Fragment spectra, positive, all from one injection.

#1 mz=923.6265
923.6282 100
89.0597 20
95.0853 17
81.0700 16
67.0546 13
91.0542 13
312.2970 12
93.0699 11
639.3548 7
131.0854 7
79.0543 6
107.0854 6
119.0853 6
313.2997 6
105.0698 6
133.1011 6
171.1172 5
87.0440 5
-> [M+Na]+ of C46H92O16; a weak lead is CCCCCCCCCCCCCCCCCC(=O)OCCOCCOCCOCCOCCOCCOCCOCCOCCOCCOCCOCCOCCOCCO or something close to it. Another ion of the same compound would help confirm this. Estimated probability 0.65. RT = 508 s.
Fragment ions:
  923.6282 C46H92NaO16+ (precursor)
  639.3548 C28H56NaO14+
  171.1172 C13H15+
  131.0854 C10H11+
  119.0853 C9H11+
  107.0854 C8H11+
  105.0698 C8H9+
  95.0853 C7H11+
  93.0699 C7H9+
  91.0542 C7H7+
  89.0597 C4H9O2+
  87.0440 C4H7O2+
  81.0700 C6H9+
  79.0543 C6H7+
  67.0546 C5H7+

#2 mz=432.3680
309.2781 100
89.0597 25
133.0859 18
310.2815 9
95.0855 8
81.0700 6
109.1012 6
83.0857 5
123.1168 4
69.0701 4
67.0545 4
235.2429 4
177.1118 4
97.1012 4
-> Ion formula C24H50NO5+; adduct and structure open. Much of the strong signal is not assigned to this ion. RT = 494 s

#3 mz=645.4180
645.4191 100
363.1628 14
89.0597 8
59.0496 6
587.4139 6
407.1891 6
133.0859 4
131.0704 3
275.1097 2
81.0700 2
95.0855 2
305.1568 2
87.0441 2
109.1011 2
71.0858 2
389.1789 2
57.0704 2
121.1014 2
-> C32H62NaO11+; most likely C32H62O11 as [M+Na]+. No structure assigned. Another ion of the same compound would help confirm this. Estimated probability 0.77. RT = 477 s.
Fragment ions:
  645.4191 C32H62NaO11+ (precursor)
  389.1789 C16H30NaO9+
  363.1628 C14H28NaO9+
  305.1568 C12H26NaO7+
  275.1097 C10H20NaO7+
  131.0704 C6H11O3+
  109.1011 C8H13+
  95.0855 C7H11+
  89.0597 C4H9O2+
  87.0441 C4H7O2+
  81.0700 C6H9+
  71.0858 C5H11+
  59.0496 C3H7O+
  57.0704 C4H9+

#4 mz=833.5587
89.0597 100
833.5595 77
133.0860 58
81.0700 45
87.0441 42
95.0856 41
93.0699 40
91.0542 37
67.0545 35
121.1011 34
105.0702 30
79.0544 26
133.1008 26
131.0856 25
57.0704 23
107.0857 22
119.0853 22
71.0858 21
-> Tentative composition C42H82NaO14+. Another ion of the same compound would help confirm this. Estimated probability 0.72. RT = 482 s.
Fragment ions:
  833.5595 C42H82NaO14+ (precursor)
  131.0856 C10H11+
  119.0853 C9H11+
  107.0857 C8H11+
  105.0702 C8H9+
  95.0856 C7H11+
  93.0699 C7H9+
  91.0542 C7H7+
  89.0597 C4H9O2+
  87.0441 C4H7O2+
  81.0700 C6H9+
  79.0544 C6H7+
  71.0858 C5H11+
  67.0545 C5H7+
  57.0704 C4H9+

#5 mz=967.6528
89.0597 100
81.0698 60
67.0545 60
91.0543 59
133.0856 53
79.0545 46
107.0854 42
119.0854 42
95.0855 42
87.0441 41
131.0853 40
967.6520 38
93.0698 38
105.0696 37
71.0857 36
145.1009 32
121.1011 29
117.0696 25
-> C48H96NaO17+; most likely C48H96O17 as [M+Na]+. No structure assigned. Another ion of the same compound would help confirm this. Estimated probability 0.73. RT = 508 s.
Fragment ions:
  967.6520 C48H96NaO17+ (precursor)
  145.1009 C11H13+
  131.0853 C10H11+
  119.0854 C9H11+
  117.0696 C9H9+
  107.0854 C8H11+
  105.0696 C8H9+
  95.0855 C7H11+
  93.0698 C7H9+
  91.0543 C7H7+
  89.0597 C4H9O2+
  87.0441 C4H7O2+
  81.0698 C6H9+
  79.0545 C6H7+
  71.0857 C5H11+
  67.0545 C5H7+

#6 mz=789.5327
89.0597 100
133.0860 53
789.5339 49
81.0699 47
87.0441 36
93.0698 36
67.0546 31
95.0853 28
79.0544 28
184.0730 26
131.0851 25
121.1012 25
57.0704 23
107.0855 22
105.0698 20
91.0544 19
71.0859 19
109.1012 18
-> C40H78NaO13+; most likely C40H78O13 as [M+Na]+. No structure assigned. Another ion of the same compound would help confirm this. Estimated probability 0.80. RT = 488 s.
Fragment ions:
  789.5339 C40H78NaO13+ (precursor)
  184.0730 C9H12O4+•
  131.0851 C10H11+
  109.1012 C8H13+
  107.0855 C8H11+
  105.0698 C8H9+
  95.0853 C7H11+
  93.0698 C7H9+
  91.0544 C7H7+
  89.0597 C4H9O2+
  87.0441 C4H7O2+
  81.0699 C6H9+
  79.0544 C6H7+
  71.0859 C5H11+
  67.0546 C5H7+
  57.0704 C4H9+

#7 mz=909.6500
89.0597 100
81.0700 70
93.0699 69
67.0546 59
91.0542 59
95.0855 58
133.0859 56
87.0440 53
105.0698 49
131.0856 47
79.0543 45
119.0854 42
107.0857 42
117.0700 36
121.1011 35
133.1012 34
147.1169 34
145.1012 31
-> Fragments with one fitting formula: 147.1169 C11H15+, 145.1012 C11H13+, 131.0856 C10H11+, 119.0854 C9H11+, 117.0700 C9H9+, 107.0857 C8H11+, 105.0698 C8H9+, 95.0855 C7H11+, 93.0699 C7H9+, 91.0542 C7H7+, 89.0597 C4H9O2+, 87.0440 C4H7O2+, 81.0700 C6H9+, 79.0543 C6H7+, 67.0546 C5H7+. Often a marker: 91.0542 (benzyl or tropylium), 89.0597 (polyethylene glycol unit); isomers are possible. Formula: undetermined. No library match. RT = 490 s

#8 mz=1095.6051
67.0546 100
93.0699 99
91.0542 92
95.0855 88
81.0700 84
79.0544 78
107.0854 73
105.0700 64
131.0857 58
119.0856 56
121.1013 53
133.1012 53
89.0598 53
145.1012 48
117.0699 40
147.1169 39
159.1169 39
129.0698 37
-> Fragments with one fitting formula: 159.1169 C12H15+, 147.1169 C11H15+, 145.1012 C11H13+, 131.0857 C10H11+, 129.0698 C10H9+, 119.0856 C9H11+, 117.0699 C9H9+, 107.0854 C8H11+, 105.0700 C8H9+, 95.0855 C7H11+, 93.0699 C7H9+, 91.0542 C7H7+, 89.0598 C4H9O2+, 81.0700 C6H9+, 79.0544 C6H7+, 67.0546 C5H7+. Often a marker: 91.0542 (benzyl or tropylium), 89.0598 (polyethylene glycol unit); isomers are possible. Formula: undetermined. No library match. RT = 495 s

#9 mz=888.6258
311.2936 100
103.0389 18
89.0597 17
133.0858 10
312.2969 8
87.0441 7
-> [M+NH4]+ of C44H86O16; a weak lead is CCCCCCCCCCCCCCCCCC(=O)OCCOCCOCCOCCOCCOCCOCCOCCOCCOCCOCCOCCOCC(=O)O or something close to it. Likely class: Carboxylic acids and derivatives. Estimated probability 0.67. RT = 507 s.
Ranked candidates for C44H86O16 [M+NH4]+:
  CCCCCCCCCCCCCCCCCC(=O)OCCOCCOCCOCCOCCOCCOCCOCCOCCOCCOCCOCCOCC(=O)O, p=0.67
  none of these, p=0.33
Fragment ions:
  311.2936 C20H39O2+
  103.0389 C4H7O3+
  89.0597 C4H9O2+
  87.0441 C4H7O2+

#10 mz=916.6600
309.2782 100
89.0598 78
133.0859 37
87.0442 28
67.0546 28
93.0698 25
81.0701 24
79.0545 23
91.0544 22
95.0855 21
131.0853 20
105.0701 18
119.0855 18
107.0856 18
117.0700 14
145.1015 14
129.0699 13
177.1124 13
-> [M+NH4]+ of C46H90O16; probably CCCCCCCCC=CCCCCCCCC(=O)OCCOCCOCCOCCOCCOCCOCCOCCOCCOCCOCCOCCOCCOCCO or a near isomer. Estimated probability 0.70. RT = 480 s.
Ranked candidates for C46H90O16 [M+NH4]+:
  CCCCCCCCC=CCCCCCCCC(=O)OCCOCCOCCOCCOCCOCCOCCOCCOCCOCCOCCOCCOCCOCCO, p=0.70
  none of these, p=0.30
Fragment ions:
  309.2782 C20H37O2+
  177.1124 C8H17O4+
  145.1015 C11H13+
  131.0853 C10H11+
  129.0699 C10H9+
  119.0855 C9H11+
  117.0700 C9H9+
  107.0856 C8H11+
  105.0701 C8H9+
  95.0855 C7H11+
  93.0698 C7H9+
  91.0544 C7H7+
  89.0598 C4H9O2+
  87.0442 C4H7O2+
  81.0701 C6H9+
  79.0545 C6H7+
  67.0546 C5H7+

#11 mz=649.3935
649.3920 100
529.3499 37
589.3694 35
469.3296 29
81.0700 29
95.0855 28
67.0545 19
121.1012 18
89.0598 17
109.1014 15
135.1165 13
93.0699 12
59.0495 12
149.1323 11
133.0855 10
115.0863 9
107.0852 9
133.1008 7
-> Neutral losses: C6H12O6 to 469.3296. Fragments with one fitting formula: 149.1323 C11H17+, 135.1165 C10H15+, 115.0863 C5H11N2O+, 109.1014 C8H13+, 107.0852 C8H11+, 95.0855 C7H11+, 93.0699 C7H9+, 89.0598 C4H9O2+, 81.0700 C6H9+, 67.0545 C5H7+, 59.0495 C3H7O+. Often a marker: 89.0598 (polyethylene glycol unit); isomers are possible. Formula: undetermined. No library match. RT = 485 s

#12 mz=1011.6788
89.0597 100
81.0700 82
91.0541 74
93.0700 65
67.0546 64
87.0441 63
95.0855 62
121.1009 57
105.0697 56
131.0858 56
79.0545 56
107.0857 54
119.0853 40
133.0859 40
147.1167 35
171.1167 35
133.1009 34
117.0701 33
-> C50H100NaO18+; most likely C50H100O18 as [M+Na]+. No structure assigned. Another ion of the same compound would help confirm this. Estimated probability 0.87. RT = 506 s.
Fragment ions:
  171.1167 C13H15+
  147.1167 C11H15+
  131.0858 C10H11+
  119.0853 C9H11+
  117.0701 C9H9+
  107.0857 C8H11+
  105.0697 C8H9+
  95.0855 C7H11+
  93.0700 C7H9+
  91.0541 C7H7+
  89.0597 C4H9O2+
  87.0441 C4H7O2+
  81.0700 C6H9+
  79.0545 C6H7+
  67.0546 C5H7+

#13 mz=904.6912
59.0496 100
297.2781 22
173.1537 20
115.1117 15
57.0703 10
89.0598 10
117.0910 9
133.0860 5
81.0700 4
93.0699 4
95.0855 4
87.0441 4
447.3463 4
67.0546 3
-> Tentative composition C46H98NO15+. Estimated probability 0.59. RT = 490 s.
Ranked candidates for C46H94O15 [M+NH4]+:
  CCCCOCC(C)OCC(C)OCC(C)OCC(C)OCC(C)OCC(C)OCC(C)OCC(C)OCC(C)OCC(C)OCC(C)OCC(C)OCC(C)OCC(C)O, p=0.30
  CCCCOC(C)COC(C)COC(C)COC(C)COC(C)COC(C)COC(C)COC(C)COC(C)COC(C)COC(C)COC(C)COC(C)COC(C)CO, p=0.16
  none of these, p=0.54
Fragment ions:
  297.2781 C19H37O2+
  173.1537 C10H21O2+
  117.0910 C6H13O2+
  115.1117 C7H15O+
  89.0598 C4H9O2+
  81.0700 C6H9+
  59.0496 C3H7O+
  57.0703 C4H9+

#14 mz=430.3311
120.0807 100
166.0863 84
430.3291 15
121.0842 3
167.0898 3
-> Tentatively the lipid FA 18:1 amide of phenylalanine (C27H43NO3, [M+H]+). Estimated probability 0.53. RT = 487 s.
Fragment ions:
  430.3291 C27H44NO3+ (precursor)
  166.0863 C9H12NO2+
  120.0807 C8H10N+

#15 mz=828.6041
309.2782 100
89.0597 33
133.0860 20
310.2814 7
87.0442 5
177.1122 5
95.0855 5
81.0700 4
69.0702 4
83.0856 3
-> [M+NH4]+ of C42H82O14; a weak lead is CCCCCCCCC=CCCCCCCCC(=O)OCCOCCOCCOCCOCCOCCOCCOCCOCCOCCOCCOCCO or something close to it. Estimated probability 0.68. RT = 482 s.
Ranked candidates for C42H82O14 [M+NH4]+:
  CCCCCCCCC=CCCCCCCCC(=O)OCCOCCOCCOCCOCCOCCOCCOCCOCCOCCOCCOCCO, p=0.68
  none of these, p=0.32
Fragment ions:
  309.2782 C20H37O2+
  177.1122 C8H17O4+
  95.0855 C7H11+
  89.0597 C4H9O2+
  87.0442 C4H7O2+
  81.0700 C6H9+

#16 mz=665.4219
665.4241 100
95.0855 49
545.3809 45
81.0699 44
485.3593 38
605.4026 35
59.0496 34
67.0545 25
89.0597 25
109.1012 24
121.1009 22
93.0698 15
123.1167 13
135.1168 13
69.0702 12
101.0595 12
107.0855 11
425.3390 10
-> Tentative composition C35H62NaO10+. Estimated probability 0.77. RT = 505 s.
Fragment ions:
  665.4241 C35H62NaO10+ (precursor)
  605.4026 C33H58NaO8+
  485.3593 C29H50NaO4+
  425.3390 C27H46NaO2+
  135.1168 C10H15+
  123.1167 C9H15+
  109.1012 C8H13+
  107.0855 C8H11+
  101.0595 C5H9O2+
  95.0855 C7H11+
  93.0698 C7H9+
  81.0699 C6H9+
  69.0702 C5H9+
  67.0545 C5H7+
  59.0496 C3H7O+

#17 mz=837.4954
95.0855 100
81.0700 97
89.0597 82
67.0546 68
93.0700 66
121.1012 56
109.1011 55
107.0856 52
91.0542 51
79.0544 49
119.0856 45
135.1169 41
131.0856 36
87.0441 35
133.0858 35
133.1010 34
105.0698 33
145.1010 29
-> Fragments with one fitting formula: 145.1010 C11H13+, 135.1169 C10H15+, 131.0856 C10H11+, 119.0856 C9H11+, 109.1011 C8H13+, 107.0856 C8H11+, 105.0698 C8H9+, 95.0855 C7H11+, 93.0700 C7H9+, 91.0542 C7H7+, 89.0597 C4H9O2+, 87.0441 C4H7O2+, 81.0700 C6H9+, 79.0544 C6H7+, 67.0546 C5H7+. Often a marker: 91.0542 (benzyl or tropylium), 89.0597 (polyethylene glycol unit); isomers are possible. Formula: undetermined. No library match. RT = 495 s

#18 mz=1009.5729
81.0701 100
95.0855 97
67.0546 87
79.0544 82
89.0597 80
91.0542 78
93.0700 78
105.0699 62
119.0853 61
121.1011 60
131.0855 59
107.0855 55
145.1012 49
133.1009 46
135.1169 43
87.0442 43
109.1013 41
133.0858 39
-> Fragments with one fitting formula: 145.1012 C11H13+, 135.1169 C10H15+, 131.0855 C10H11+, 119.0853 C9H11+, 109.1013 C8H13+, 107.0855 C8H11+, 105.0699 C8H9+, 95.0855 C7H11+, 93.0700 C7H9+, 91.0542 C7H7+, 89.0597 C4H9O2+, 87.0442 C4H7O2+, 81.0701 C6H9+, 79.0544 C6H7+, 67.0546 C5H7+. Often a marker: 91.0542 (benzyl or tropylium), 89.0597 (polyethylene glycol unit); isomers are possible. Formula: undetermined. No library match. RT = 490 s

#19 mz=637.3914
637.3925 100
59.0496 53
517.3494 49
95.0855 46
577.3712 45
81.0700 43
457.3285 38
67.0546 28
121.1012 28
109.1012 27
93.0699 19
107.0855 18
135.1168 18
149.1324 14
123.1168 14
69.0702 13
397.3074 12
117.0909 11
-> Neutral losses: C2H4O2 to 577.3712, C6H12O6 to 457.3285. Fragments with one fitting formula: 149.1324 C11H17+, 135.1168 C10H15+, 123.1168 C9H15+, 117.0909 C6H13O2+, 109.1012 C8H13+, 107.0855 C8H11+, 95.0855 C7H11+, 93.0699 C7H9+, 81.0700 C6H9+, 69.0702 C5H9+, 67.0546 C5H7+, 59.0496 C3H7O+. Formula: undetermined. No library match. RT = 486 s

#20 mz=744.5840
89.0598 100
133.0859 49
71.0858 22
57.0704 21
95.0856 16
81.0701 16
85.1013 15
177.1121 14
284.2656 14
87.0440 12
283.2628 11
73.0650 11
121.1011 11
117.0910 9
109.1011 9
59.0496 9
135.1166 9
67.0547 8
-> [M+NH4]+ of C38H78O12; a weak lead is CCCCCCCCCCCCCCCCOCCOCCOCCOCCOCCOCCOCCOCCOCCOCCOCCO or something close to it. Estimated probability 0.61. RT = 498 s.
Ranked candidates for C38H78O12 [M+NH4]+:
  CCCCCCCCCCCCCCCCOCCOCCOCCOCCOCCOCCOCCOCCOCCOCCOCCO, p=0.61
  none of these, p=0.39
Fragment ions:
  283.2628 C18H35O2+
  177.1121 C8H17O4+
  135.1166 C10H15+
  117.0910 C6H13O2+
  109.1011 C8H13+
  95.0856 C7H11+
  89.0598 C4H9O2+
  87.0440 C4H7O2+
  85.1013 C6H13+
  81.0701 C6H9+
  73.0650 C4H9O+
  71.0858 C5H11+
  67.0547 C5H7+
  59.0496 C3H7O+
  57.0704 C4H9+

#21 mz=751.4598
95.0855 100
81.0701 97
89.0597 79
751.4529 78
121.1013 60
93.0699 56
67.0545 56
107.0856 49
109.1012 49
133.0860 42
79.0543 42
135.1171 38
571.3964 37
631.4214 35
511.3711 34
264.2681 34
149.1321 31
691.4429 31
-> Neutral losses: C6H12O6 to 571.3964. Fragments with one fitting formula: 149.1321 C11H17+, 135.1171 C10H15+, 109.1012 C8H13+, 107.0856 C8H11+, 95.0855 C7H11+, 93.0699 C7H9+, 89.0597 C4H9O2+, 81.0701 C6H9+, 79.0543 C6H7+, 67.0545 C5H7+. Often a marker: 89.0597 (polyethylene glycol unit); isomers are possible. Formula: undetermined. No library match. RT = 496 s

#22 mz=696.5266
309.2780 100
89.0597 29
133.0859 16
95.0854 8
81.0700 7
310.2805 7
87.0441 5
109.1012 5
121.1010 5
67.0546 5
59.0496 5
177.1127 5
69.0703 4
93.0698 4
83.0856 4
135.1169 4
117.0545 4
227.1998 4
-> [M+NH4]+ of C36H70O11; a weak lead is CCCCCCCCC=CCCCCCCCC(=O)OCCOCCOCCOCCOCCOCCOCCOCCOCCO or something close to it. Estimated probability 0.63. RT = 488 s.
Ranked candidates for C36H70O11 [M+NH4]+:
  CCCCCCCCC=CCCCCCCCC(=O)OCCOCCOCCOCCOCCOCCOCCOCCOCCO, p=0.63
  none of these, p=0.37
Fragment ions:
  309.2780 C20H37O2+
  177.1127 C8H17O4+
  135.1169 C10H15+
  117.0545 C5H9O3+
  109.1012 C8H13+
  95.0854 C7H11+
  93.0698 C7H9+
  89.0597 C4H9O2+
  87.0441 C4H7O2+
  83.0856 C6H11+
  81.0700 C6H9+
  69.0703 C5H9+
  67.0546 C5H7+
  59.0496 C3H7O+

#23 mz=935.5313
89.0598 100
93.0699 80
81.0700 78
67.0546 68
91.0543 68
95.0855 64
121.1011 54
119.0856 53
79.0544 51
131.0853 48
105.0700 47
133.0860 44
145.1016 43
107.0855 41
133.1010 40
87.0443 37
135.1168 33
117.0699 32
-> Fragments with one fitting formula: 145.1016 C11H13+, 135.1168 C10H15+, 131.0853 C10H11+, 119.0856 C9H11+, 117.0699 C9H9+, 107.0855 C8H11+, 105.0700 C8H9+, 95.0855 C7H11+, 93.0699 C7H9+, 91.0543 C7H7+, 89.0598 C4H9O2+, 87.0443 C4H7O2+, 81.0700 C6H9+, 79.0544 C6H7+, 67.0546 C5H7+. Often a marker: 91.0543 (benzyl or tropylium), 89.0598 (polyethylene glycol unit); isomers are possible. Formula: undetermined. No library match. RT = 500 s

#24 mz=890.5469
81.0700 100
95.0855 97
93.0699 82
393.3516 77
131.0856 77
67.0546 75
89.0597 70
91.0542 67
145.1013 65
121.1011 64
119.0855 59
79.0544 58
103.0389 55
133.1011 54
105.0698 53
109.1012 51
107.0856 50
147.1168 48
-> Fragments with one fitting formula: 147.1168 C11H15+, 145.1013 C11H13+, 131.0856 C10H11+, 119.0855 C9H11+, 109.1012 C8H13+, 107.0856 C8H11+, 105.0698 C8H9+, 103.0389 C4H7O3+, 95.0855 C7H11+, 93.0699 C7H9+, 91.0542 C7H7+, 89.0597 C4H9O2+, 81.0700 C6H9+, 79.0544 C6H7+, 67.0546 C5H7+. Often a marker: 91.0542 (benzyl or tropylium), 89.0597 (polyethylene glycol unit); isomers are possible. Formula: undetermined. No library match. RT = 490 s

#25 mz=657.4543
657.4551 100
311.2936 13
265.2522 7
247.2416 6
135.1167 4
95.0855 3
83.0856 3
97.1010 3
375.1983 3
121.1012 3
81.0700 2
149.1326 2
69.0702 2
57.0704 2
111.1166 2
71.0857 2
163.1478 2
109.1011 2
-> [M+Na]+ of C34H66O10; a weak lead is CCCCCCCCC=CCCCCCCCC(=O)OCCOCCOCCOCCOCCOCCOCCOCCO or something close to it. Another ion of the same compound would help confirm this. Estimated probability 0.52. RT = 487 s.
Fragment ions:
  657.4551 C34H66NaO10+ (precursor)
  375.1983 C16H32NaO8+
  311.2936 C20H39O2+
  265.2522 C18H33O+
  247.2416 C18H31+
  163.1478 C12H19+
  149.1326 C11H17+
  135.1167 C10H15+
  111.1166 C8H15+
  109.1011 C8H13+
  97.1010 C7H13+
  95.0855 C7H11+
  83.0856 C6H11+
  81.0700 C6H9+
  71.0857 C5H11+
  69.0702 C5H9+
  57.0704 C4H9+

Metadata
Organism or sample type: Homo sapiens
Acquired on: Q Exactive
Study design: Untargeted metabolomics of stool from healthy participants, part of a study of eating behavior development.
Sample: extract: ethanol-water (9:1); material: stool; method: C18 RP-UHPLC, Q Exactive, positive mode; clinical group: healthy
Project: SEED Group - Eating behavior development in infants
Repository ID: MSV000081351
